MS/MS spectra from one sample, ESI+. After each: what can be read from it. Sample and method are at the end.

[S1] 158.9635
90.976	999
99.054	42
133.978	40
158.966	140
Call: Reads as salt cluster ion (C2H2O4Na3+). tR 829 s.

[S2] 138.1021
83.059	65	C4H7N2+ (C3H5N lost)
94.063	71
96.056	63	C4H6N3+ (C3H6 lost)
96.080	68	C6H10N+ (CH2N2 lost)
122.078	65
138.101	999	C7H12N3+ precursor
Call: Likely formula C7H11N3 ([M+H]+, ion C7H12N3+). tR 842 s.
Structure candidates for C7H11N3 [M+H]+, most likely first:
- Isaxonine, CC(C)Nc1ncccn1, p=0.25
- 4-ethenyl-2,6-dimethyl-1H-triazine, C=CC1=NN(C)NC(C)=C1, p=0.11
- 1,5,7-triazatetracyclo[4.4.0.02,5.07,10]decane, C1CN2C1N1C3CCN3C21, p=0.08
- something else, p=0.56

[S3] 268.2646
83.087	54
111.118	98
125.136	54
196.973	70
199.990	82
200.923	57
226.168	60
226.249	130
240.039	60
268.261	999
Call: The ion is C17H34NO+. A better scan would help confirm this. tR 849 s.

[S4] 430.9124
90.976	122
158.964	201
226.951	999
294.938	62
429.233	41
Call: Likely inorganic or metal-containing ion. tR 824 s.

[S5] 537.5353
281.296	149	C18H37N2+
282.279	999	C18H36NO+
283.283	187
299.306	172	C18H39N2O+
300.308	51
537.534	507	C34H69N2O2+ precursor
Call: Tentatively N-[2-(hexadecanoylamino)ethyl]hexadecanamide, CCCCCCCCCCCCCCCC(=O)NCCNC(=O)CCCCCCCCCCCCCCC or a related isomer (C34H68N2O2, [M+H]+). Class: Fatty Acyls. tR 856 s.
Structure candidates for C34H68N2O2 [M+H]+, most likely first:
- N-[2-(hexadecanoylamino)ethyl]hexadecanamide, CCCCCCCCCCCCCCCC(=O)NCCNC(=O)CCCCCCCCCCCCCCC, p=0.68
- something else, p=0.32

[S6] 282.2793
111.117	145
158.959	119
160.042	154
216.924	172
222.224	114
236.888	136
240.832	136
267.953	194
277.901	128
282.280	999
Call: Ion formula probably C18H36NO+. tR 819 s.

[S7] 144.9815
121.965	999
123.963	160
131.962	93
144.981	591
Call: Likely inorganic or metal-containing ion. tR 833 s.

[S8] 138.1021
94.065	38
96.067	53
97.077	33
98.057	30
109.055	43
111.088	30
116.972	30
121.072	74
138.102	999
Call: Ion formula probably C7H12N3+. tR 810 s.

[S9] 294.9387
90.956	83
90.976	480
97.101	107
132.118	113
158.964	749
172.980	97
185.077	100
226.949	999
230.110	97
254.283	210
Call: Likely inorganic or metal-containing ion. tR 834 s.

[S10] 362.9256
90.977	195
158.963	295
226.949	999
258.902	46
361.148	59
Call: Likely inorganic or metal-containing ion. tR 868 s.

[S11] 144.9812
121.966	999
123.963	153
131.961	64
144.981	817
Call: Likely inorganic or metal-containing ion. tR 868 s.

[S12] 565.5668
226.947	65
281.289	135
282.278	999	C18H36NO+
283.281	180
299.305	243	C18H39N2O+
309.324	145	C20H41N2+
310.309	965	C20H40NO+
311.313	256
327.338	242	C20H43N2O+
565.565	858	C36H73N2O2+ precursor
Call: Likely N-[2-(hexadecanoylamino)ethyl]octadecanamide, CCCCCCCCCCCCCCCCCC(=O)NCCNC(=O)CCCCCCCCCCCCCCC or a close isomer (C36H72N2O2, [M+H]+). tR 785 s.
Structure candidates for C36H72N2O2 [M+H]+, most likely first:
- N-[2-(hexadecanoylamino)ethyl]octadecanamide, CCCCCCCCCCCCCCCCCC(=O)NCCNC(=O)CCCCCCCCCCCCCCC, p=0.72
- something else, p=0.28

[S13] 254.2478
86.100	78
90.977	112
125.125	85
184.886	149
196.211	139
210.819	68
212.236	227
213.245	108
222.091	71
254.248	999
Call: Ion formula probably C16H32NO+. A better scan would help confirm this. tR 815 s.

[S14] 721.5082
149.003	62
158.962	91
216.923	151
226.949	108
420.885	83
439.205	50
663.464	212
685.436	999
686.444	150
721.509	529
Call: Ion formula probably C44H70N2O4P+. Another ion of the same compound would help confirm this. Some main peaks are unassigned, so the spectrum may be mixed. tR 860 s.

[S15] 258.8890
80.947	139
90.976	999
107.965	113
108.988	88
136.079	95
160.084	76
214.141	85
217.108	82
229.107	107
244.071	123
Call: Reads as salt cluster ion (CH5O4Cl2Na3K+). A better scan would help confirm this. tR 840 s.

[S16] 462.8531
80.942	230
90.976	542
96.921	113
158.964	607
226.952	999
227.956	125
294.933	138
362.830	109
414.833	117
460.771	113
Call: Ion formula probably C17H7BrCl2KO4+. A better scan would help confirm this. Some main peaks are unassigned, so the spectrum may be mixed. tR 818 s.

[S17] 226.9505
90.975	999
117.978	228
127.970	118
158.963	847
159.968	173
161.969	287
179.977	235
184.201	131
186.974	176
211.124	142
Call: Likely inorganic or metal-containing ion. tR 801 s.

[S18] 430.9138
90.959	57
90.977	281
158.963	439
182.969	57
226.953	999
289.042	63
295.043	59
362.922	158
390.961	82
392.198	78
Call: Likely inorganic or metal-containing ion. tR 852 s.

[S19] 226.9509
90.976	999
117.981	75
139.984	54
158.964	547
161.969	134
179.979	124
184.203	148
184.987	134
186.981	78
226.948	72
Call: Reads as salt cluster ion (C3H3O6Na4+). tR 825 s.

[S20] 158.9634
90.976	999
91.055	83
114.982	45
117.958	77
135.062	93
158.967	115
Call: Reads as salt cluster ion (C2H2O4Na3+). A better scan would help confirm this. tR 797 s.

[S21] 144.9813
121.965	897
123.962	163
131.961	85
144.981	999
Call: Likely inorganic or metal-containing ion. tR 800 s.

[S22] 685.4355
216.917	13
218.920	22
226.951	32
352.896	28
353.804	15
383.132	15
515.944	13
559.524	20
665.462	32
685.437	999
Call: The ion is C42H63NaO4P+. Another ion of the same compound would help confirm this. tR 861 s.

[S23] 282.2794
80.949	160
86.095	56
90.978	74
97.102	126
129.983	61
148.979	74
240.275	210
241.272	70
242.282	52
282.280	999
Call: Ion formula probably C18H36NO+. A better scan would help confirm this. tR 853 s.

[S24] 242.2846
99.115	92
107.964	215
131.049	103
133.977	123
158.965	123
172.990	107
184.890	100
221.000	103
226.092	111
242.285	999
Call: Ion formula probably C16H36N+. tR 815 s.

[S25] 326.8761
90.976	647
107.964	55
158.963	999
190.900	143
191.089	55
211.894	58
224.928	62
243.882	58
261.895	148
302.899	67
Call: Likely inorganic or metal-containing ion. A better scan would help confirm this. tR 823 s.

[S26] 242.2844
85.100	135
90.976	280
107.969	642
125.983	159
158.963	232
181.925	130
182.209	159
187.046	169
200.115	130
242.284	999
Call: Ion formula probably C16H36N+. Some main peaks are unassigned, so the spectrum may be mixed. tR 850 s.

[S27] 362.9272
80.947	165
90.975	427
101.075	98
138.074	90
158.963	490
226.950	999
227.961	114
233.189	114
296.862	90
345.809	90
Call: Likely inorganic or metal-containing ion. A better scan would help confirm this. tR 813 s.

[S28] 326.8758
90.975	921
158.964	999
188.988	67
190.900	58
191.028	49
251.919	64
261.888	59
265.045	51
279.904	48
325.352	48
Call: Reads as salt cluster ion (C2H4O4Cl2F3Na3K+). A better scan would help confirm this. tR 854 s.

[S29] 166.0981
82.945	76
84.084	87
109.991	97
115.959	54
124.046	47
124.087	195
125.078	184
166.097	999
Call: Ion formula probably C8H12N3O+. A better scan would help confirm this. tR 796 s.

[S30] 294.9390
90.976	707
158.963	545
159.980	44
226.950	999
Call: Reads as salt cluster ion (C4O4F6Na3+). tR 871 s.

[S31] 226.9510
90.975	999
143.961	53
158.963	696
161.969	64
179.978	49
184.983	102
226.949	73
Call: Likely inorganic or metal-containing ion. tR 860 s.

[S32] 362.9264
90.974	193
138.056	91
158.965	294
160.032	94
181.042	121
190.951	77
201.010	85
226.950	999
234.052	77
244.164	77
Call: Likely inorganic or metal-containing ion. A better scan would help confirm this. tR 836 s.

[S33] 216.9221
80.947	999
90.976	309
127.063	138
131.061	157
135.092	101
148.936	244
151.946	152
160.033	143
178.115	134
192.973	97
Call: Reads as salt cluster ion (C2H2O4ClNa4+). tR 840 s.

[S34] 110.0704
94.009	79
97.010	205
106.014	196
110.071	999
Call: The ion is C5H8N3+. A better scan would help confirm this. tR 859 s.

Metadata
Instrument: maXis 4G
Study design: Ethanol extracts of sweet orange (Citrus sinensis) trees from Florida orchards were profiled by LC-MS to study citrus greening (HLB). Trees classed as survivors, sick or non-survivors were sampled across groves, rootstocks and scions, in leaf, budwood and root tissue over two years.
Run type: blank
Title: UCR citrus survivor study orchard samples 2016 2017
